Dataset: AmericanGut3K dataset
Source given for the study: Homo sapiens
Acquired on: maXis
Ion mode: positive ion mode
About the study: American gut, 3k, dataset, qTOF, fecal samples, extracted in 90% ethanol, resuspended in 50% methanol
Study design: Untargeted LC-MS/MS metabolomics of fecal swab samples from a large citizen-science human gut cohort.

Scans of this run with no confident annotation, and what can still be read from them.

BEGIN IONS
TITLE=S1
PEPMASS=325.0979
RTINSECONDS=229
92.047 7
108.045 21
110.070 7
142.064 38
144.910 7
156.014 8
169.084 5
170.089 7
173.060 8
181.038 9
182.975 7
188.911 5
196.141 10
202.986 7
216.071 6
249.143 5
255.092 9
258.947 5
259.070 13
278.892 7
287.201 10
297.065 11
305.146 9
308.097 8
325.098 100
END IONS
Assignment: Likely formula C13H16N4O4S ([M+H]+, ion C13H17N4O4S+). A better scan would help confirm this.
Peaks: m/z 325.098 C13H17N4O4S+ (precursor) | m/z 297.065 C11H13N4O4S+ loss of C2H4 | m/z 259.070 C13H11N2O4+ loss of H6N2S | m/z 216.071 C12H12N2S+• | m/z 202.986 C4H3N4O4S+ | m/z 173.060 C11H9O2+ | m/z 169.084 C7H11N3O2+• | m/z 142.064 C10H8N+ | m/z 110.070 C5H8N3+ | m/z 108.045 C6H6NO+

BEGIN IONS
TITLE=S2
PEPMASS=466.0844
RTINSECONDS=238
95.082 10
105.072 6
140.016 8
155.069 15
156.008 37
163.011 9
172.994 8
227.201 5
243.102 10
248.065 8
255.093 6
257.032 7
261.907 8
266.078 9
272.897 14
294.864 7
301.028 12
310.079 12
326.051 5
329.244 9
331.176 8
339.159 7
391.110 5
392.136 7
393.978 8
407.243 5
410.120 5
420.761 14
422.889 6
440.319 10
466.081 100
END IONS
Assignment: Tentative composition C18H20N5O6S2+. A better scan would help confirm this.

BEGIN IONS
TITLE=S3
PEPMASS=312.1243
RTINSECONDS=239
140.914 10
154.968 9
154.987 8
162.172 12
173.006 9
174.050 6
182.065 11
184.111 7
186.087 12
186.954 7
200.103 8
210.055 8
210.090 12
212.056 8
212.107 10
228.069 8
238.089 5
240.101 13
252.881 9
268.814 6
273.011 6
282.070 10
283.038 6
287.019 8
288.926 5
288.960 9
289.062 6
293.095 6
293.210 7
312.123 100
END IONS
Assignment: Tentative composition C18H18NO4+. A better scan would help confirm this.

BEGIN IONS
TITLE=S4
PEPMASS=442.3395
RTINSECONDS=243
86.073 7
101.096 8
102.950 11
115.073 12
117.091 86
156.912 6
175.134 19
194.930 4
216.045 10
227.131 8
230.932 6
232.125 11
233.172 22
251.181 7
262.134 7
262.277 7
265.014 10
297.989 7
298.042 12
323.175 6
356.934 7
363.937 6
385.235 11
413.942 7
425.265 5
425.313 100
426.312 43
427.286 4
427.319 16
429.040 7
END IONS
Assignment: Tentative composition C21H48NO8+. A better scan would help confirm this.

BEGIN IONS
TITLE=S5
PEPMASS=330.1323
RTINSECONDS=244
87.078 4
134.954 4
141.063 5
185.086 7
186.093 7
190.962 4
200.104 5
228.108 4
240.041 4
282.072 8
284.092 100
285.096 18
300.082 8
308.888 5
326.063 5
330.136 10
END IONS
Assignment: Tentative composition C18H20NO5+. A better scan would help confirm this.
Peaks: m/z 330.136 C18H20NO5+ (precursor) | m/z 284.092 C16H14NO4+ loss of C2H6O

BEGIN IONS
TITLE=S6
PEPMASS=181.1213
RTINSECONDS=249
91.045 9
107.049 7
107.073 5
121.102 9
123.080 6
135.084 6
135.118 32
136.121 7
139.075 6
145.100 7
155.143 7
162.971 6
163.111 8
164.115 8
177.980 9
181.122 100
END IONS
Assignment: Likely formula C11H16O2 ([M+H]+, ion C11H17O2+).

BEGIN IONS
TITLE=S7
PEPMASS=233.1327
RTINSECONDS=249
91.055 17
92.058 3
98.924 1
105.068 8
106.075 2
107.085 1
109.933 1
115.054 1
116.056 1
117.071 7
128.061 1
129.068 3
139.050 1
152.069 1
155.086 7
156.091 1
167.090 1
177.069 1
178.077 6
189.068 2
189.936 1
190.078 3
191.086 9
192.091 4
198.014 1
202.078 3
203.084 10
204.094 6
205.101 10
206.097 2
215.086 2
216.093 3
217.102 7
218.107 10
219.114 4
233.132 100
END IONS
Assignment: Composition C18H17+; not identified further. A better scan would help confirm this.

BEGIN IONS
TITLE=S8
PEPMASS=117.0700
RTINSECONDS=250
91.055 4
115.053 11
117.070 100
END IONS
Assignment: Composition C9H9+; not identified further.

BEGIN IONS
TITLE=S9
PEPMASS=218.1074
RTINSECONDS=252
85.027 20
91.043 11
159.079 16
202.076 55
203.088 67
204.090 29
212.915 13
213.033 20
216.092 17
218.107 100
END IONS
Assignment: Reads as metal adduct ion.

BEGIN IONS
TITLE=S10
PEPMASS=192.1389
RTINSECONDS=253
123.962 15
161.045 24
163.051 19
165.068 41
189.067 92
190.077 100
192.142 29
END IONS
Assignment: Tentative composition C12H18NO+. A better scan would help confirm this.

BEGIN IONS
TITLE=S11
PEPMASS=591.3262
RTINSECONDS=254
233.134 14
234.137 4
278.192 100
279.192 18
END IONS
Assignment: Tentative composition C29H52O10P+. A better scan would help confirm this. Some main peaks are unassigned, so the spectrum may be mixed.

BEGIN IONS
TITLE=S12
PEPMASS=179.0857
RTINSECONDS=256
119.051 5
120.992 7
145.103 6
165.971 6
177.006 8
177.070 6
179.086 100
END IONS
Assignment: Tentative composition C14H11+. A better scan would help confirm this.

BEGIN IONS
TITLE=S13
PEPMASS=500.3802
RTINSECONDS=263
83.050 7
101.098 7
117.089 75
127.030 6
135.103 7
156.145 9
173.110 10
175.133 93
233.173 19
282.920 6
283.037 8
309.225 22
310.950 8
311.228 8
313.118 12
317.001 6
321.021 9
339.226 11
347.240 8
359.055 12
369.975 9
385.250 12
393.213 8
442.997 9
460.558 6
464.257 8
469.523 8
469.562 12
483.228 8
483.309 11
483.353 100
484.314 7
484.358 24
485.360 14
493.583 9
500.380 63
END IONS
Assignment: [M+NH4]+ of C24H50O9; a weak lead is PPG (8), CC(O)COC(C)COC(C)COC(C)COC(C)COC(C)COC(C)COC(C)CO or something close to it.
Peaks: m/z 500.380 C24H54NO9+ (precursor) | m/z 483.353 C24H51O9+ loss of NH3 | m/z 309.225 C15H33O6+ | m/z 175.133 C9H19O3+ | m/z 83.050 C5H7O+
Ranked candidates for C24H50O9 [M+NH4]+: PPG (8), CC(O)COC(C)COC(C)COC(C)COC(C)COC(C)COC(C)COC(C)CO 0.45 | something else 0.55

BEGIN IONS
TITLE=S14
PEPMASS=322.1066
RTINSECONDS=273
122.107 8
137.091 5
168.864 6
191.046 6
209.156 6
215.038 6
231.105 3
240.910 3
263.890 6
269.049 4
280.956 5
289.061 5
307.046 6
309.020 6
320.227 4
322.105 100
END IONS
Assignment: Composition C17H17NNaO4+; not identified further. Another ion of the same compound would help confirm this.

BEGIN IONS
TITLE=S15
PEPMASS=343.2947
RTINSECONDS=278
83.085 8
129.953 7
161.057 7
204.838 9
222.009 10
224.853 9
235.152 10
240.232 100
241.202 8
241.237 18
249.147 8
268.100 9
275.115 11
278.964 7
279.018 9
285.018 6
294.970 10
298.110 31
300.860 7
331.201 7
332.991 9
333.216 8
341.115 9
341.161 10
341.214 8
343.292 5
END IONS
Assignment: Tentative composition C19H39N2O3+.
Peaks: m/z 343.292 C19H39N2O3+ (precursor) | m/z 240.232 C15H30NO+ | m/z 83.085 C6H11+

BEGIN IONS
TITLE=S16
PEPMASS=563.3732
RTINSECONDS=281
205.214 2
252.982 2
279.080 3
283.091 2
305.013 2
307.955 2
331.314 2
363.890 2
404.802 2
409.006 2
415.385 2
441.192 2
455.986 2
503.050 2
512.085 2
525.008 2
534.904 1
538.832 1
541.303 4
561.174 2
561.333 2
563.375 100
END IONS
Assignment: Tentative composition C27H56NaO10+. Another ion of the same compound would help confirm this.
